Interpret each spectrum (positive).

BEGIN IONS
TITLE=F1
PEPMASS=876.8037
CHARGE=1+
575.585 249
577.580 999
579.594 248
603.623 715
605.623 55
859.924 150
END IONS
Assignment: The ion is C55H106NO6+. This scan alone may not settle the call. Observed at 1688 s.

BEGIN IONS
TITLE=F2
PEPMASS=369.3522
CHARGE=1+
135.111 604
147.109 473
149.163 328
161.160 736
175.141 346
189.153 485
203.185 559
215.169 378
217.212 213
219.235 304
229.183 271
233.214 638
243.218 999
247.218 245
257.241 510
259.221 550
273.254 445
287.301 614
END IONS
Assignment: Tentative composition C27H45+. This scan alone may not settle the call. Much of the strong signal is not assigned to this ion. Observed at 1682 s.

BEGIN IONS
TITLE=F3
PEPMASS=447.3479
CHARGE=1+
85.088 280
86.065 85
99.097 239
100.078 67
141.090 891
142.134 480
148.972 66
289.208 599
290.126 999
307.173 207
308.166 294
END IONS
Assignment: Tentative composition C28H47O4+. This scan alone may not settle the call. Much of the strong signal is not assigned to this ion. Observed at 1636 s.

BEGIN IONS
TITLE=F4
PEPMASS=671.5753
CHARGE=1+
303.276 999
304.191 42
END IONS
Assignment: The ion is C45H76NaO2+. This scan alone may not settle the call. Much of the strong signal is not assigned to this ion. Observed at 1696 s.

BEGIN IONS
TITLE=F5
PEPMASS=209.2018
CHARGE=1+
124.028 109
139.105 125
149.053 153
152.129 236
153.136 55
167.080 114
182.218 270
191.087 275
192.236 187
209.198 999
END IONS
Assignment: The ion is C13H25N2+. This scan alone may not settle the call. Observed at 1650 s.

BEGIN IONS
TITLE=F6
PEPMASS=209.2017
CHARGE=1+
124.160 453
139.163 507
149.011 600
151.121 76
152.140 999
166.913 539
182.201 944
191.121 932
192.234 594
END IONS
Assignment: The ion is C13H25N2+. This scan alone may not settle the call. Observed at 1685 s.

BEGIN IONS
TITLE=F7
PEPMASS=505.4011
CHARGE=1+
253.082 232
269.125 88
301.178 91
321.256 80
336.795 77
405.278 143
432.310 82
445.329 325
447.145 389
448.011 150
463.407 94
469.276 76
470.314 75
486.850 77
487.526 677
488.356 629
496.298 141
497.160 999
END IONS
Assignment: Tentative composition C30H53N2O4+. This scan alone may not settle the call. Observed at 1677 s.

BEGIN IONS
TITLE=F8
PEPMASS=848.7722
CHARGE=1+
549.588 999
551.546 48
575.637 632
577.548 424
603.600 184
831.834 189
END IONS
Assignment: Tentative composition C53H102NO6+. This scan alone may not settle the call. Observed at 1650 s.

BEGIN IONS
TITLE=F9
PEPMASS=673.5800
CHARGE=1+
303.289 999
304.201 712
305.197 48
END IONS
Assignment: Tentative composition C45H76NaO2+. The selected precursor is its M+2 isotope peak. Observed at 1700 s.

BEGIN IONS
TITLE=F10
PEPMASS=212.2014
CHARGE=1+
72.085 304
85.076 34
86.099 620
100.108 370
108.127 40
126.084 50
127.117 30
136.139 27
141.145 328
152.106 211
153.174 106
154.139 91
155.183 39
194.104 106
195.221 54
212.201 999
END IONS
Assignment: The ion is C13H26NO+. This scan alone may not settle the call. Much of the strong signal is not assigned to this ion. Observed at 1644 s.

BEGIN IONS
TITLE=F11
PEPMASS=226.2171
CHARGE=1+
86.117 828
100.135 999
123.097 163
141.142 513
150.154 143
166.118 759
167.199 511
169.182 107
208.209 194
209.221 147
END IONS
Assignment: Tentative composition C14H28NO+. This scan alone may not settle the call. Observed at 1639 s.

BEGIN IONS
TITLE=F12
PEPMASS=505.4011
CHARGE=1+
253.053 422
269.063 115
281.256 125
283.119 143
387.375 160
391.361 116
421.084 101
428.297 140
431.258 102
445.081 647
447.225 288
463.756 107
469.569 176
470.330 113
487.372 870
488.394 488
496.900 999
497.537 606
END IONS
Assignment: Tentative composition C30H53N2O4+. This scan alone may not settle the call. Observed at 1643 s.

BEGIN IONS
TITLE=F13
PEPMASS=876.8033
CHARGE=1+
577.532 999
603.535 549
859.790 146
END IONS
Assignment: Tentative composition C55H106NO6+. This scan alone may not settle the call. Observed at 1680 s.

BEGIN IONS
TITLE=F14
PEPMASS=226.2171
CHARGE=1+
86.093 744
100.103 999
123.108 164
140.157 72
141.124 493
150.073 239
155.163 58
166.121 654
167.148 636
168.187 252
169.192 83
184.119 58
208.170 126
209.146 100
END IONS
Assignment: Tentative composition C14H28NO+. This scan alone may not settle the call. Observed at 1649 s.

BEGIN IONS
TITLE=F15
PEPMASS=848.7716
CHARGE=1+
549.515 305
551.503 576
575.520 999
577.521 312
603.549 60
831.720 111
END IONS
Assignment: The ion is C53H102NO6+. Observed at 1659 s.

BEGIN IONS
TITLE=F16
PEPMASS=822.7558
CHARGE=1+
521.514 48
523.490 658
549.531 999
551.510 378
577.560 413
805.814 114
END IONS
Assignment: The ion is C51H100NO6+. This scan alone may not settle the call. Observed at 1654 s.

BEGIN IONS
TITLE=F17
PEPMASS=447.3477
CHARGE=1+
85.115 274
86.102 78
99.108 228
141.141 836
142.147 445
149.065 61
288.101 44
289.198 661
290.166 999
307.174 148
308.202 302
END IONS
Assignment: Tentative composition C28H47O4+. This scan alone may not settle the call. Much of the strong signal is not assigned to this ion. Observed at 1666 s.

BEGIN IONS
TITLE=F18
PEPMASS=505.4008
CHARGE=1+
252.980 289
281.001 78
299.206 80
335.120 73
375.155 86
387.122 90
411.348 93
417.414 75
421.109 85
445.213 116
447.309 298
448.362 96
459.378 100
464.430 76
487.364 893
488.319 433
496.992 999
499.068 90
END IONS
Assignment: Tentative composition C30H53N2O4+. This scan alone may not settle the call. Observed at 1667 s.

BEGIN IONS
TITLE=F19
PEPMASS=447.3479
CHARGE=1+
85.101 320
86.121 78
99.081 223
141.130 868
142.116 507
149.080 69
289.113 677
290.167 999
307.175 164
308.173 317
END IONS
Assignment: Tentative composition C28H47O4+. This scan alone may not settle the call. Much of the strong signal is not assigned to this ion. Observed at 1646 s.

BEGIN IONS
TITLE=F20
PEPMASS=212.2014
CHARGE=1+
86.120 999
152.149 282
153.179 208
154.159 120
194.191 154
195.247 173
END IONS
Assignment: Tentative composition C13H26NO+. Observed at 1678 s.

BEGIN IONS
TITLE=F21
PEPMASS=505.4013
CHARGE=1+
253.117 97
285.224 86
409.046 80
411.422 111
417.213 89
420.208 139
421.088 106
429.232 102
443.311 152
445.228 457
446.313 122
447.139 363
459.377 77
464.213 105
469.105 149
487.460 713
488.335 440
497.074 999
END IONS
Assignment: Tentative composition C30H53N2O4+. This scan alone may not settle the call. Observed at 1690 s.

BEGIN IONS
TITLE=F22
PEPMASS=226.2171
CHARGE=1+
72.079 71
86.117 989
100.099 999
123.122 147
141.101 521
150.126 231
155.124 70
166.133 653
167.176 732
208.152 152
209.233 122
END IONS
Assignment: Tentative composition C14H28NO+. This scan alone may not settle the call. Observed at 1700 s.

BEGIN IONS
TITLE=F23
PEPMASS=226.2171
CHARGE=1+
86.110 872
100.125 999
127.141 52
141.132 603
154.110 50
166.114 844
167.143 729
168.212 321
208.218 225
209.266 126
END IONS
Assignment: Tentative composition C14H28NO+. This scan alone may not settle the call. Observed at 1669 s.

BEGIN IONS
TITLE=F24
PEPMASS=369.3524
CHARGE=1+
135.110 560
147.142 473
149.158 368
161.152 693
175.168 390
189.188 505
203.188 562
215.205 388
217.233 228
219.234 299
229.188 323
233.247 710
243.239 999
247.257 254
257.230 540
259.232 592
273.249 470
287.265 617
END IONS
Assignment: The ion is C27H45+. This scan alone may not settle the call. Much of the strong signal is not assigned to this ion. Observed at 1651 s.

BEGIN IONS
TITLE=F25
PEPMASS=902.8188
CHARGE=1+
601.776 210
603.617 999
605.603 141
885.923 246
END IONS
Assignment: Tentative composition C57H108NO6+. This scan alone may not settle the call. Observed at 1682 s.

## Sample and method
Mass spectrometer: LTQ Velos ETD
Run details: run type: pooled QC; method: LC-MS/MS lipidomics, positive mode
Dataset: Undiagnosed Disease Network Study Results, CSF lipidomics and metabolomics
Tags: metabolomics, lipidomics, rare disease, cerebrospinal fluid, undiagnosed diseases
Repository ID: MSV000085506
